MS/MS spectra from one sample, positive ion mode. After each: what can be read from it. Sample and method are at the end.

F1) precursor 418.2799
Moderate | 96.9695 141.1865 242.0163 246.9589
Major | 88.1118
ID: Tentative composition C21H40NO7+. This scan alone may not settle the call. Some main peaks are unassigned, so the spectrum may be mixed. The spectrum may be mixed. tR 15.4 min. CE 30.

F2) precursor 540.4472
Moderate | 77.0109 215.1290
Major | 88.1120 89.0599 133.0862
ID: The ion is C28H62NO8+. This scan alone may not settle the call. tR 15.4 min. CE 30.

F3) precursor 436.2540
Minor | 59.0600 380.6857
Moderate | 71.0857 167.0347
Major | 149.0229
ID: Small ions: 71.0857 C5H11+, 59.0600 C2H7N2+. The spectrum may be mixed. tR 15.4 min. CE 30.

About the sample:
Sample origin: Caenorhabditis elegans
MS platform: Thermo Orbitrap ID-X Tribrid
This injection: medium: NGM plates with OP50, 51 mM NaCl; material: whole worms (day 1 adults); genotype: osm-8(dr170) ptr-23(dr180) double mutant; time: day 1 adult; method: positive mode lipidomics, C18; chromatography: Reversed phase; Thermo Accucore Vanquish C18+ UHPLC (100 x 2.1mm, 1.5um)
Study: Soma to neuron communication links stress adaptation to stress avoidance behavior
